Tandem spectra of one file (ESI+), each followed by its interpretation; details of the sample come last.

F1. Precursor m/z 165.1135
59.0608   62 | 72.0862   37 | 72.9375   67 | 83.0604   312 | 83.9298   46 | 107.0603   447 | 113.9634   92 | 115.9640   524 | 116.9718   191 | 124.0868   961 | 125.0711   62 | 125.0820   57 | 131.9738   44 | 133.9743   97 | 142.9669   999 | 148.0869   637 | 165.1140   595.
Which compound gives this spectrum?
Mass differences fit NH3 to 148.0869. Fragments: 148.0869 C8H10N3+, 124.0868 C6H10N3+, 107.0603 C6H7N2+, 83.0604 C4H7N2+. Best ion formula, uncertain: C8H13N4+. Observed at 445 s.

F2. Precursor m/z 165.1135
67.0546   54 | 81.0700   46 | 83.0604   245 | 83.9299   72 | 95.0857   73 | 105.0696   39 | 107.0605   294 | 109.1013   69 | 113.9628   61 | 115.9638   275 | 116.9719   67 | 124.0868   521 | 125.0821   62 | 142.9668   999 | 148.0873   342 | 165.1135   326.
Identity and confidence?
Mass differences fit NH3 to 148.0873. Fragments: 148.0873 C8H10N3+, 124.0868 C6H10N3+, 107.0605 C6H7N2+. Best ion formula, uncertain: C8H13N4+. Observed at 415 s.

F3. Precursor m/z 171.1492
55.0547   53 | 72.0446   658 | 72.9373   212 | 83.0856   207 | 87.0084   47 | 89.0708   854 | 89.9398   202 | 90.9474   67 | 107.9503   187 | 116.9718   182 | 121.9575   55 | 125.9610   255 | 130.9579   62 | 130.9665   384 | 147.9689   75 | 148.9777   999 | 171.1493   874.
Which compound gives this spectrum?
Peaks explained: 89.0708 C3H9N2O+, 83.0856 C6H11+, 72.0446 C3H6NO+, 55.0547 C4H7+. Best ion formula, uncertain: C9H19N2O+. Observed at 401 s.

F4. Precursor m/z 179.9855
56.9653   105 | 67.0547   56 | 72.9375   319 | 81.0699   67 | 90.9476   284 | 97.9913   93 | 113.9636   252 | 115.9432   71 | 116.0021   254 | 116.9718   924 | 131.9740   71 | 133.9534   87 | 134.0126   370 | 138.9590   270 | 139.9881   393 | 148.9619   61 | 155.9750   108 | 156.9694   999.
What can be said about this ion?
Reads as iron adduct ion (FeC5H6N3O+). Observed at 428 s.

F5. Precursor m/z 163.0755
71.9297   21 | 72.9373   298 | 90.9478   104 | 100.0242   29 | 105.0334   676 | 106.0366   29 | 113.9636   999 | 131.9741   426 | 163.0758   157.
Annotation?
Ion formula C10H11O2+; adduct and structure open. Much of the strong signal is not assigned to this ion. Observed at 393 s.

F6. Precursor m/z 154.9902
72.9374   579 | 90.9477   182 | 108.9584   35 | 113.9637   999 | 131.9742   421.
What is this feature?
Likely inorganic or metal-containing ion. Observed at 441 s.

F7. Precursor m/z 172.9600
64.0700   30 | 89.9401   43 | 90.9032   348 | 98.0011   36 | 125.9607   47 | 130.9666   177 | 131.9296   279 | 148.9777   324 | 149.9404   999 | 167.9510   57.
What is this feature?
Likely inorganic or metal-containing ion. Observed at 421 s.

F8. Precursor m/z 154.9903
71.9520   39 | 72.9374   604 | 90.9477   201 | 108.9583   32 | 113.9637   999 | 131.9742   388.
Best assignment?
Likely inorganic or metal-containing ion. Observed at 409 s.

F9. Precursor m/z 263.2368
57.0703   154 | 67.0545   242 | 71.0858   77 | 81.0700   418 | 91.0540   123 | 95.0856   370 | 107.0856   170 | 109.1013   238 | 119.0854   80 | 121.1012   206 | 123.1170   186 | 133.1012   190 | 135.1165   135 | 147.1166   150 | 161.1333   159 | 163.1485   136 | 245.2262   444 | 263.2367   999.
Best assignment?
Mass differences fit H2O to 245.2262. Assigned ions: 245.2262 C18H29+, 95.0856 C7H11+, 81.0700 C6H9+, 67.0545 C5H7+. Ion formula C18H31O+; adduct and structure open. Likely class: Fatty Acyls. Observed at 415 s.

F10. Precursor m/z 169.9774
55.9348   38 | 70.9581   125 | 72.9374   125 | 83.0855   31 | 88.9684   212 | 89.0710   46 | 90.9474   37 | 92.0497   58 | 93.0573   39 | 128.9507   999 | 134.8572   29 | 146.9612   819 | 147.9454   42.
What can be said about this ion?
Likely inorganic or metal-containing ion. Observed at 410 s.

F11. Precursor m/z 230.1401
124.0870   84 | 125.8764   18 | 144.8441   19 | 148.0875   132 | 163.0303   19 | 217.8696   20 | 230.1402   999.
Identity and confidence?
Ion formula C12H16N5+; adduct and structure open. A better scan would help confirm this. Observed at 428 s.

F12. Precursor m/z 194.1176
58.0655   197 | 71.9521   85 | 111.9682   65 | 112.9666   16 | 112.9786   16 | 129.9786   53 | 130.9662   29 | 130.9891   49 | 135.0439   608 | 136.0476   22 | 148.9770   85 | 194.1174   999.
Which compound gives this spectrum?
Mass differences fit C3H9N to 135.0439. Fragments: 135.0439 C8H7O2+, 58.0655 C3H8N+. C11H16NO2+; most likely C11H16NO2 as [M]+. No structure assigned. Observed at 402 s.
Candidates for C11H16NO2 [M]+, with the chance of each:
- (4-carboxyphenyl)methyl-trimethylazanium, C[N+](C)(C)Cc1ccc(C(=O)O)cc1 48%
- (3-carboxyphenyl)methyl-trimethylazanium, C[N+](C)(C)Cc1cccc(C(=O)O)c1 3%
- something else 49%

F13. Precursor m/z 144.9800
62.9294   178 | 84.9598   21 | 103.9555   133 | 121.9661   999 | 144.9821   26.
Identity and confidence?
Likely inorganic or metal-containing ion. A better scan would help confirm this. Observed at 391 s.

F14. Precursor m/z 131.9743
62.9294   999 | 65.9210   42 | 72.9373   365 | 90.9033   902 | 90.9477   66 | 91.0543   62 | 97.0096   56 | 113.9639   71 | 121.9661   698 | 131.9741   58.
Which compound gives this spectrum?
Likely inorganic or metal-containing ion. Observed at 410 s.

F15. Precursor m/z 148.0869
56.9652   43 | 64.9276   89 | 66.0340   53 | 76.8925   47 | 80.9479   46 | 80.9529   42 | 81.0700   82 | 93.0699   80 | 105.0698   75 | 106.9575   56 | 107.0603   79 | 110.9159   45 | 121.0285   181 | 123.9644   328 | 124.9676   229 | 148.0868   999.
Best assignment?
Main product ions: 107.0603 C6H7N2+, 93.0699 C7H9+, 81.0700 C6H9+. C8H10N3+; most likely C8H9N3 as [M+H]+. No structure assigned. Observed at 423 s.

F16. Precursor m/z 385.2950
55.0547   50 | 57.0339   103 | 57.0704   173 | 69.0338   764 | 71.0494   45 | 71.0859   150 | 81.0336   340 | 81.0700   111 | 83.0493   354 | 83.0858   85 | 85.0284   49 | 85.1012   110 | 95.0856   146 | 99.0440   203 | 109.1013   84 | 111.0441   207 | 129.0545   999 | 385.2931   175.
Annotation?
Assigned ions: 129.0545 C6H9O3+, 111.0441 C6H7O2+, 99.0440 C5H7O2+, 83.0493 C5H7O+, 81.0336 C5H5O+, 69.0338 C4H5O+. [M+H-H2O]+ of C22H42O6; a weak lead is Span 40, CCCCCCCCCCCCCCCC(=O)OCC(O)C1OCC(O)C1O or something close to it. Likely class: Fatty Acyls. Observed at 441 s.
Candidates, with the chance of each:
- Span 40, CCCCCCCCCCCCCCCC(=O)OCC(O)C1OCC(O)C1O as [M+H-H2O]+ 64%
- CCCCCCCCCCCCCCCC(=O)OC1COC2C(O)COC12 as [M+H]+ 18%
- something else 18%

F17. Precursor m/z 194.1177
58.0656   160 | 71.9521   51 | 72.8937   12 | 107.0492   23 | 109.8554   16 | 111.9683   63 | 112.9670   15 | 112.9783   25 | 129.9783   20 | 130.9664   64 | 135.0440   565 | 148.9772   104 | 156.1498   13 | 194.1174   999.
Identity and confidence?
Mass differences fit C3H9N to 135.0440. Ion formula C11H16NO2+; adduct and structure open. A better scan would help confirm this. Observed at 432 s.
Candidates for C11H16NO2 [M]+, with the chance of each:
- (4-carboxyphenyl)methyl-trimethylazanium, C[N+](C)(C)Cc1ccc(C(=O)O)cc1 47%
- something else 53%

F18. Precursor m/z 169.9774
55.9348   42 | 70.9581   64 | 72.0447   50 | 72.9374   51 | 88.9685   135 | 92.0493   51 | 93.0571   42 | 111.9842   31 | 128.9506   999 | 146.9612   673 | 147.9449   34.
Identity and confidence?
Likely inorganic or metal-containing ion. Observed at 444 s.

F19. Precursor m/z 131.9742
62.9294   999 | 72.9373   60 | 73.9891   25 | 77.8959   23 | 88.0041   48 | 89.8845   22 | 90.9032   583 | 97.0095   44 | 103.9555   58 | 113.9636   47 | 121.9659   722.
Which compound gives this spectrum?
Likely inorganic or metal-containing ion. Observed at 444 s.

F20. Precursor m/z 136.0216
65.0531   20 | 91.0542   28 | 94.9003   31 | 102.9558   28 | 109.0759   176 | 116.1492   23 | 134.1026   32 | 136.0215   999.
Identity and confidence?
Formula: undetermined. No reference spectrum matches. Observed at 444 s.

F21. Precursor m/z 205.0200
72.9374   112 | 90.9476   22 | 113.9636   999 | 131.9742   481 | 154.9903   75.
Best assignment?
Likely inorganic or metal-containing ion. Observed at 424 s.

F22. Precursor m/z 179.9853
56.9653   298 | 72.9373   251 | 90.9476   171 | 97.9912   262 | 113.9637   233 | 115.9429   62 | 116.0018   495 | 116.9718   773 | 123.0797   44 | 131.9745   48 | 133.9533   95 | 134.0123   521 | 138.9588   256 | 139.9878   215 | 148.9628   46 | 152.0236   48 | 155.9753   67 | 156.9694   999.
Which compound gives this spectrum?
Likely inorganic or metal-containing ion. Observed at 394 s.

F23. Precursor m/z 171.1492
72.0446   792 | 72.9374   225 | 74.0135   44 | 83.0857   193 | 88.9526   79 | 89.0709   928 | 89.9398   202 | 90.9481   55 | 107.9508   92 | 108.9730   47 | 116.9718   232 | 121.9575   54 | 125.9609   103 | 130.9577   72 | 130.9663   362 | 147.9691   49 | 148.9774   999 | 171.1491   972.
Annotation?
Assigned ions: 89.0709 C3H9N2O+, 83.0857 C6H11+, 72.0446 C3H6NO+. Best ion formula, uncertain: C9H19N2O+. Observed at 431 s.

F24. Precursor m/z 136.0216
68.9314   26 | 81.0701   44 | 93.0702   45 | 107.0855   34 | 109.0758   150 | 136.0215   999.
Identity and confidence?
Best ion formula, uncertain: C7H6NS+. Observed at 413 s.

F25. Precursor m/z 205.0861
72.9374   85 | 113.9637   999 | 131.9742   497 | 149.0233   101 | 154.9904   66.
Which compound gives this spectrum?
Mass differences fit C4H8 to 149.0233. Best ion formula, uncertain: C12H13O3+. This spectrum alone may not be enough to confirm it. Much of the strong signal is not assigned to this ion. Observed at 408 s.

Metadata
Organism: Mus musculus
Instrument: Q Exactive
This injection: strain: C57BL/6N; method: C18 reverse phase, positive mode, Q Exactive; time: day 64; social defeat: yes; treatment: vehicle (borate-buffered saline); setting: normal light:dark cycle; latitude and longitude as deposited: 40.10 N, 107.25 W; material: blood plasma
Data set: ONR Primary - plasma
Repository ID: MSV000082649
